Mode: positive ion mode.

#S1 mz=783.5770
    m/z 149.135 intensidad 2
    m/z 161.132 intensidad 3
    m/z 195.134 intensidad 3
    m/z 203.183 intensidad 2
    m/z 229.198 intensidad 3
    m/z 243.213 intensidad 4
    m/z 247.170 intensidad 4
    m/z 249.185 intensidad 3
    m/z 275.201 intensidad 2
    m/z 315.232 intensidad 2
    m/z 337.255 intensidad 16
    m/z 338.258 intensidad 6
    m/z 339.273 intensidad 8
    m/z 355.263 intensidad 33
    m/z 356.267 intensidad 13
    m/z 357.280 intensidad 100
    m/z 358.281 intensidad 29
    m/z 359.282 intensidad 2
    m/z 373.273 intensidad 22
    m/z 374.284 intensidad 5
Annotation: [M+H]+ of C48H78O8; a weak lead is CC(CCC(=O)O)C1CCC2C3C(O)CC4CC(OC(=O)CCC(C)C5CCC6C7C(O)CC8CC(O)CCC8(C)C7CC(O)C56C)CCC4(C)C3CCC12C or something close to it. (p = 0.51). RT 6.1 min.
Peak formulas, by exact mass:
- 355.263 C24H35O2+
- 357.280 C24H37O2+
- 373.273 C24H37O3+
Possible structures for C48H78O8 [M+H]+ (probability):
- CC(CCC(=O)O)C1CCC2C3C(O)CC4CC(OC(=O)CCC(C)C5CCC6C7C(O)CC8CC(O)CCC8(C)C7CC(O)C56C)CCC4(C)C3CCC12C (38%)
- CC(CCC(=O)OC1CCC2(C)C(C1)CC(O)C1C2CC(O)C2(C)C(C(C)CCC(=O)O)CCC12)C1CCC2C3CCC4CC(O)CCC4(C)C3CC(O)C12C (10%)
- CC(CCC(=O)OC1CCC2(C)C(C1)CC(O)C1C2CC(O)C2(C)C(C(C)CCC(=O)O)CCC12)C1CCC2C3C(O)CC4CC(O)CCC4(C)C3CCC12C (7%)
- not listed (45%)

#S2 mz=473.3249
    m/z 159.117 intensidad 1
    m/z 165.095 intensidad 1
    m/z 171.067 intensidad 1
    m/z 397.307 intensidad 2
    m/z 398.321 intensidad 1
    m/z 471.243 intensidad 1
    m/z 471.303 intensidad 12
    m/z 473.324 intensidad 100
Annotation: Ion formula probably C27H46NaO5+. A better scan would help confirm this. RT 6.2 min.

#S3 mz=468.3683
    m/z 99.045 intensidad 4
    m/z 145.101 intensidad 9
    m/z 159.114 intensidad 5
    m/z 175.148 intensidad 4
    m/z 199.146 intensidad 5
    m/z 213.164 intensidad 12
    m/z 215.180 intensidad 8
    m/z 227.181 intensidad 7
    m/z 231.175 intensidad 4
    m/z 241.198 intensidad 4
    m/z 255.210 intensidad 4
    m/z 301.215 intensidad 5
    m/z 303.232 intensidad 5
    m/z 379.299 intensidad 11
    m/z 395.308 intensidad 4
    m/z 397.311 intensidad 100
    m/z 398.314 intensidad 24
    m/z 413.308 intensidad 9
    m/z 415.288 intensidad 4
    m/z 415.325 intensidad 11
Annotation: Likely trihydroxycholestanoic acid, CC(CCCC(C)C1CCC2C3C(O)CC4CC(O)CCC4(C)C3CC(O)C12C)C(=O)O or a close isomer (C27H46O5, [M+NH4]+). A better scan would help confirm this. (p = 0.76). RT 6.2 min.
Peak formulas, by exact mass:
- 99.045 C5H7O2+
- 145.101 C11H13+
- 213.164 C16H21+
- 215.180 C16H23+
- 227.181 C17H23+
- 397.311 C27H41O2+ (H9NO3 lost)
Possible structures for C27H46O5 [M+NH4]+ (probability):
- trihydroxycholestanoic acid, CC(CCCC(C)C1CCC2C3C(O)CC4CC(O)CCC4(C)C3CC(O)C12C)C(=O)O (10%)
- CCCC1C(O)C2C(CC(O)C3(C)C(C(C)CCC(=O)O)CCC23)C2(C)CCC(O)CC12 (6%)
- 1beta,3alpha,7alpha-trihydroxy-5beta-cholestan-26-oic acid, CC(CCCC(C)C1CCC2C3C(O)CC4CC(O)CC(O)C4(C)C3CCC12C)C(=O)O (5%)
- CC(CCCC(C)C1CC(O)C2C3C(O)CC4CC(O)CCC4(C)C3CCC12C)C(=O)O (4%)
- not listed (75%)

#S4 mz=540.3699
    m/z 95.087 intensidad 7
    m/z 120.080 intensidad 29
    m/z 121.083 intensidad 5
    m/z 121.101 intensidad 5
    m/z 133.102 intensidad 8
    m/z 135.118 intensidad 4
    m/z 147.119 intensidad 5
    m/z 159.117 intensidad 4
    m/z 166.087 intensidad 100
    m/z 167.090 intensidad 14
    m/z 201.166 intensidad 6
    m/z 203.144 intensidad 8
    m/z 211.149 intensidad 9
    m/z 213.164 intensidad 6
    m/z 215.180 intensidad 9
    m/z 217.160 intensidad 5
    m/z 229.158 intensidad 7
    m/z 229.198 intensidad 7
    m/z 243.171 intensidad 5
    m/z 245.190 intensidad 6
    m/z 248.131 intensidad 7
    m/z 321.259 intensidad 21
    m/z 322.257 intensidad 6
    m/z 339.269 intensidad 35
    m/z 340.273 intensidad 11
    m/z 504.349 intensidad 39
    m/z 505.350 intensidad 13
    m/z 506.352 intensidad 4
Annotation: [M+H]+ of C33H49NO5, probably Phe-DCA, CC(CCC(=O)NC(Cc1ccccc1)C(=O)O)C1CCC2C3CCC4CC(O)CCC4(C)C3CC(O)C12C. Likely class: Steroids and steroid derivatives. (p = 0.72). RT 6.4 min.
Peak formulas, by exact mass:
- 120.080 C8H10N+ phenylalanine immonium
- 121.101 C9H13+
- 133.102 C10H13+
- 135.118 C10H15+
- 159.117 C12H15+
- 166.087 C9H12NO2+
- 203.144 C14H19O+
- 211.149 C16H19+
- 213.164 C16H21+
- 215.180 C16H23+
- 245.190 C17H25O+
- 321.259 C24H33+
- 339.269 C24H35O+
- 504.349 C33H46NO3+ (2 H2O lost)
Possible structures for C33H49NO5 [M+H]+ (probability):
- Phe-DCA, CC(CCC(=O)NC(Cc1ccccc1)C(=O)O)C1CCC2C3CCC4CC(O)CCC4(C)C3CC(O)C12C (72%)
- Phenylalanine conjugated chenodeoxycholic acid, CC(CCC(=O)NC(Cc1ccccc1)C(=O)O)C1CCC2C3C(O)CC4CC(O)CCC4(C)C3CCC12C (4%)
- not listed (24%)

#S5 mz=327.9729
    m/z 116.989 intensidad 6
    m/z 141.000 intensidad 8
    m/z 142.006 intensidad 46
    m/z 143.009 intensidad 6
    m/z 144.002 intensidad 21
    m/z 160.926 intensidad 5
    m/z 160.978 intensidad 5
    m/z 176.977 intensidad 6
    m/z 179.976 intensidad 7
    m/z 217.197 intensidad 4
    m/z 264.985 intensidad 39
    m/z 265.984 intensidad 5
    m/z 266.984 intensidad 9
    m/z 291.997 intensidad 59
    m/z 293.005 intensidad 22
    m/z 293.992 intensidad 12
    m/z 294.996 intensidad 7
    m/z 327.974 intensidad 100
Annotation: Losses from the precursor: HCl to 291.997. RT 6.5 min.

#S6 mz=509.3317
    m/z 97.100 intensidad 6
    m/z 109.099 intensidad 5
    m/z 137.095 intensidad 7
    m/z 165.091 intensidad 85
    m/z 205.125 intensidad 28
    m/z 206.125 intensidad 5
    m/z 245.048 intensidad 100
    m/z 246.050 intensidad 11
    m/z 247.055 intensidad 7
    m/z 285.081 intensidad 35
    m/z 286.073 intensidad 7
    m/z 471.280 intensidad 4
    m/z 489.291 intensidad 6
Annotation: Likely formula C29H48O5S ([M+H]+, ion C29H49O5S+). (p = 0.87). RT 6.6 min.
Peak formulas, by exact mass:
- 165.091 C10H13O2+
- 245.048 C10H13O5S+
- 285.081 C13H17O5S+
Possible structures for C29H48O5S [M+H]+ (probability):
- Cc1c(C)c2c(c(C)c1OS(=O)(=O)O)CCC(C)(C=CCC(C)CCCC(C)CCCC(C)C)O2 (in silico) (10%)
- not listed (90%)

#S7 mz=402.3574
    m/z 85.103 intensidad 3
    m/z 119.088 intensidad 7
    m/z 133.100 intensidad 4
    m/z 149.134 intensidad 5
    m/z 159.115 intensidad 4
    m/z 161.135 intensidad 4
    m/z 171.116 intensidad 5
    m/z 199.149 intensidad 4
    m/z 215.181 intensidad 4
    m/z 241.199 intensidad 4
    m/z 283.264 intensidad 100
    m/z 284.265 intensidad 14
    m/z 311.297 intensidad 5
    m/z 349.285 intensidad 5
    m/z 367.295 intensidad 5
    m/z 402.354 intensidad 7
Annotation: Composition C23H48NO4+; not identified further. A better scan would help confirm this. (p = 0.92). RT 6.8 min.
Peak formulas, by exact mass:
- 149.134 C11H17+
- 199.149 C15H19+
- 283.264 C18H35O2+ (C5H13NO2 lost)

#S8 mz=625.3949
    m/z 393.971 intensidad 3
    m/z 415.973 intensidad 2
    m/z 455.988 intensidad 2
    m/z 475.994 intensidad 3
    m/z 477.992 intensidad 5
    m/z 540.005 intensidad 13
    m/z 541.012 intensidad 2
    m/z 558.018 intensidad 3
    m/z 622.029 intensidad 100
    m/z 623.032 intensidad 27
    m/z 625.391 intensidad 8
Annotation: Ion formula probably C34H57O10+. The call may need more than this one scan. Some main peaks are unassigned, so the spectrum may be mixed. RT 6.8 min.

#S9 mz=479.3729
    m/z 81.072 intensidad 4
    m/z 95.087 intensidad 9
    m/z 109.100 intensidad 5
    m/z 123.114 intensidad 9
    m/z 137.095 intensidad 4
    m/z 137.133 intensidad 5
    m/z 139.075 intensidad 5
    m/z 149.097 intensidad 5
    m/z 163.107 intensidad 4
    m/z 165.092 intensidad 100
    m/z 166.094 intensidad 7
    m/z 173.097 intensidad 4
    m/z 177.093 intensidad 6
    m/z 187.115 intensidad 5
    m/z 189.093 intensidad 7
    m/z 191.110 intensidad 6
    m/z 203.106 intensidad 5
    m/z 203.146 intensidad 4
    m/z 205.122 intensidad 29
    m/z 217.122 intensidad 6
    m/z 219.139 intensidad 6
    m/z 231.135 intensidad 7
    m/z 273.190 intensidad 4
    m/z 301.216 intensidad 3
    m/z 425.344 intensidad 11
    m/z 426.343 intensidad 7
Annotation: Likely formula C29H50O5 ([M+H]+, ion C29H51O5+). Likely class: Prenol lipids. A better scan would help confirm this. (p = 0.90). RT 6.8 min.
Peak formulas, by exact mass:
- 137.133 C10H17+
- 149.097 C10H13O+
- 165.092 C10H13O2+
- 217.122 C14H17O2+
- 219.139 C14H19O2+
- 425.344 C29H45O2+ (3 H2O lost)
Possible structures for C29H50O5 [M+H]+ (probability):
- Cc1c(C)c2c(c(C)c1O)CCC(C)(CCCC(C)CCCC(C)(O)CCC(O)C(C)(C)O)O2 (41%)
- Cc1c(C)c2c(c(C)c1O)CCC(C)(CCCC(CO)CCCC(CO)CCCC(C)CO)O2 (8%)
- CCC(O)C(O)CCC(C)(O)CCCC(C)CCCC1(C)CCc2c(C)c(O)c(C)c(C)c2O1 (6%)
- not listed (45%)

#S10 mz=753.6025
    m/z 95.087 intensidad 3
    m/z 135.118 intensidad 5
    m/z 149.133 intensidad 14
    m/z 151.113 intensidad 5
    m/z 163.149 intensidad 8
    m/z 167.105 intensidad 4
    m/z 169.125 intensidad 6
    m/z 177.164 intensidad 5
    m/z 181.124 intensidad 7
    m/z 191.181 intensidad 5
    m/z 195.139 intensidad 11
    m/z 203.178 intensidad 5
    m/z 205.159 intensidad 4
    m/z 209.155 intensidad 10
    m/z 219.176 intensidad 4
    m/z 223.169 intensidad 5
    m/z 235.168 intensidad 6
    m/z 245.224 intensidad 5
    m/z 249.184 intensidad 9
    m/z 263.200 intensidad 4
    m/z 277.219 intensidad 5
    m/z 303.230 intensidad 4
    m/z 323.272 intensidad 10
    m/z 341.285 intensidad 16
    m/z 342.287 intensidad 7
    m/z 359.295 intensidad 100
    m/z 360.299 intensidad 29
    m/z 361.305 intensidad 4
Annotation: Composition C48H81O6+; not identified further. A better scan would help confirm this. (p = 0.97). RT 7.0 min.
Peak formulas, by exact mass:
- 135.118 C10H15+
- 149.133 C11H17+
- 151.113 C10H15O+
- 163.149 C12H19+
- 177.164 C13H21+
- 191.181 C14H23+
- 195.139 C12H19O2+
- 205.159 C14H21O+
- 209.155 C13H21O2+
- 263.200 C17H27O2+
- 341.285 C24H37O+
- 359.295 C24H39O2+

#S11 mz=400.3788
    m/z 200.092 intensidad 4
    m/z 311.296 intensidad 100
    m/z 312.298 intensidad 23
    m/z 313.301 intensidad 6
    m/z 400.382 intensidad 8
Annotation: [M]+ of C24H50NO3; a weak lead is 2-hydroxyethyl-dimethyl-(2-octadecanoyloxyethyl)azanium, CCCCCCCCCCCCCCCCCC(=O)OCC[N+](C)(C)CCO or something close to it. (p = 0.59). RT 7.7 min.
Peak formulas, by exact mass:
- 311.296 C20H39O2+ (C4H11NO lost)
- 400.382 C24H50NO3+ (precursor)
Possible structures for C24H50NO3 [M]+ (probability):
- 2-hydroxyethyl-dimethyl-(2-octadecanoyloxyethyl)azanium, CCCCCCCCCCCCCCCCCC(=O)OCC[N+](C)(C)CCO (59%)
- not listed (41%)

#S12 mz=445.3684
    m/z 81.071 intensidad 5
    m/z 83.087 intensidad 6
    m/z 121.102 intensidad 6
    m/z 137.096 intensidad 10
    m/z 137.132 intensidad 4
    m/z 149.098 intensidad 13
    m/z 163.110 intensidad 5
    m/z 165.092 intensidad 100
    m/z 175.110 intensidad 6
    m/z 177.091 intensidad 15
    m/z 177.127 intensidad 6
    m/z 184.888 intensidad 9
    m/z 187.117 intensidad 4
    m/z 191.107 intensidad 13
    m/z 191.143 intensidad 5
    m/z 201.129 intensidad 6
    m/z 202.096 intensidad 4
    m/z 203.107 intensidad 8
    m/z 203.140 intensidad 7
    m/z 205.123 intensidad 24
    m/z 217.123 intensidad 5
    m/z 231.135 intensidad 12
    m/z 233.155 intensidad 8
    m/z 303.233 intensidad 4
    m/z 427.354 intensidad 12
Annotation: Likely formula C29H48O3 ([M+H]+, ion C29H49O3+). Likely class: Prenol lipids. (p = 0.70). RT 8.3 min.
Peak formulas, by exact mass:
- 121.102 C9H13+
- 137.096 C9H13O+
- 137.132 C10H17+
- 165.092 C10H13O2+
- 177.091 C11H13O2+
- 177.127 C12H17O+
- 191.107 C12H15O2+
- 203.107 C13H15O2+
- 205.123 C13H17O2+
- 217.123 C14H17O2+
- 233.155 C15H21O2+
- 303.233 C20H31O2+ (C9H18O lost)
Possible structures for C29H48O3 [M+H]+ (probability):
- Cc1c(C)c2c(c(C)c1O)CC(=O)C(C)(CCCC(C)CCCC(C)CCCC(C)C)O2 (9%)
- Cc1c(C)c2c(c(C)c1O)CCC(C)(CCCC(C)CCCC(C)CCCC1(C)CO1)O2 (in silico) (7%)
- Cc1c(C)c2c(c(C)c1O)CCC(C)(CCCC(C)CCCC(C)CCC1OC1(C)C)O2 (in silico) (3%)
- not listed (81%)

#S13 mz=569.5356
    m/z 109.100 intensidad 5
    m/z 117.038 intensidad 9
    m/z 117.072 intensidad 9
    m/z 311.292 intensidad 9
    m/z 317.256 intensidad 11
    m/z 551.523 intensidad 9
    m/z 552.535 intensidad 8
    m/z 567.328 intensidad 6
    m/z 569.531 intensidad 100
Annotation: Likely inorganic or metal-containing ion. A better scan would help confirm this. (p = 0.67). RT 8.5 min.

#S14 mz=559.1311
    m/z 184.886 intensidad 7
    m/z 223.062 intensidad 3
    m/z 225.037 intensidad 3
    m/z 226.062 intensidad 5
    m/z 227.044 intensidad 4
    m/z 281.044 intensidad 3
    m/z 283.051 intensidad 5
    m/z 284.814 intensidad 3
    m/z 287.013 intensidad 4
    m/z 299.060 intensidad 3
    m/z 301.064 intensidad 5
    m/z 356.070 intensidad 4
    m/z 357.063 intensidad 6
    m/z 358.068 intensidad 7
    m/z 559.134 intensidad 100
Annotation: Likely siloxane background ion. A better scan would help confirm this. (p = 0.93). RT 8.5 min.

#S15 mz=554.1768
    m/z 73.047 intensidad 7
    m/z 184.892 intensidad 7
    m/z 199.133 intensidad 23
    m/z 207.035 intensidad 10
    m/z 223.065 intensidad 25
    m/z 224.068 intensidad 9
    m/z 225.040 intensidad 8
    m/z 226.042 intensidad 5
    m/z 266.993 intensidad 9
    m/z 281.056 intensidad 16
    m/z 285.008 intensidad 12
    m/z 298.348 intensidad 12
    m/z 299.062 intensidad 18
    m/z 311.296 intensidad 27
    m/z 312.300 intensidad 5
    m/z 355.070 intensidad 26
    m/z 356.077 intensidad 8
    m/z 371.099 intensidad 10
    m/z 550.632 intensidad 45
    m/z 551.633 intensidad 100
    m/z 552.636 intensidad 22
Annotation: Likely siloxane background ion. (p = 0.95). RT 8.5 min.

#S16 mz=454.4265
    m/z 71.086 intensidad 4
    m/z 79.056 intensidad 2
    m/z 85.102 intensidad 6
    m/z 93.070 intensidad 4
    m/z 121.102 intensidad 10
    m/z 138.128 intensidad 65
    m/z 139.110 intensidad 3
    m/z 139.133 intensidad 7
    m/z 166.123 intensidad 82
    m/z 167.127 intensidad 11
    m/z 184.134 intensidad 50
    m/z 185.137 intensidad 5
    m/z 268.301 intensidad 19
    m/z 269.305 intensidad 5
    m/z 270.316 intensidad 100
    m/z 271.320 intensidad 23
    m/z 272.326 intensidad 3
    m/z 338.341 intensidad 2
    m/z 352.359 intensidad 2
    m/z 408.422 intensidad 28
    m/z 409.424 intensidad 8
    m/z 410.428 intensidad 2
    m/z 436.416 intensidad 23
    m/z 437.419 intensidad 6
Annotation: [M+H]+ of C28H55NO3; a weak lead is 10-(octadecylamino)-10-oxodecanoic acid, CCCCCCCCCCCCCCCCCCNC(=O)CCCCCCCCC(=O)O or something close to it. Likely class: Fatty Acyls. (p = 0.69). RT 9.2 min.
Peak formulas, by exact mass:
- 85.102 C6H13+
- 93.070 C7H9+
- 121.102 C9H13+
- 138.128 C9H16N+
- 166.123 C10H16NO+
- 184.134 C10H18NO2+
- 268.301 C18H38N+ (C10H18O3 lost)
- 270.316 C18H40N+ (C10H16O3 lost)
- 408.422 C27H54NO+ (CH2O2 lost)
- 436.416 C28H54NO2+ (H2O lost)
Possible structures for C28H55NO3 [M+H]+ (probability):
- 10-(octadecylamino)-10-oxodecanoic acid, CCCCCCCCCCCCCCCCCCNC(=O)CCCCCCCCC(=O)O (69%)
- not listed (31%)

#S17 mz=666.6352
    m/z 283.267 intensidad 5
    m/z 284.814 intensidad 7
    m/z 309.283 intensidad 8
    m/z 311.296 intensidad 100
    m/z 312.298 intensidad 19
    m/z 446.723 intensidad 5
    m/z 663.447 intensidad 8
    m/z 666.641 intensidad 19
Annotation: Likely siloxane background ion. A better scan would help confirm this. (p = 0.93). RT 9.3 min.

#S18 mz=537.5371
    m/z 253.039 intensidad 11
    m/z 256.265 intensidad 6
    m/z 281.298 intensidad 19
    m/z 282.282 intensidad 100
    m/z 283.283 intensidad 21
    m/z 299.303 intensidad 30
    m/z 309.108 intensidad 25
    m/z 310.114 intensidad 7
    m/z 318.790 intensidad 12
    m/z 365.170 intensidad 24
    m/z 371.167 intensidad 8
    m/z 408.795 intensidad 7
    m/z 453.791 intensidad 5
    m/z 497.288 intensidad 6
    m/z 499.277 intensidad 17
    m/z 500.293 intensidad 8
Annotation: Composition C34H69N2O2+; not identified further. A better scan would help confirm this. RT 9.8 min.

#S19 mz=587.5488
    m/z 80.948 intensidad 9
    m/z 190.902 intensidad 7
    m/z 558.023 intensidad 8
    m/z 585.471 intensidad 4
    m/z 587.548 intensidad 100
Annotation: Composition C36H72N2NaO2+; not identified further. This ion alone may not settle the call. RT 9.8 min.

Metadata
Species: Acinonyx jubatus
Mass spectrometer: maXis
Preparation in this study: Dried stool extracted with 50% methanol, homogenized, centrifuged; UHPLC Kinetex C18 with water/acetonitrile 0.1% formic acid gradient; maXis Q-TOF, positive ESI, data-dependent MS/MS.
Health: healthy
Time: day 8 of diet change
Material: feces
Study: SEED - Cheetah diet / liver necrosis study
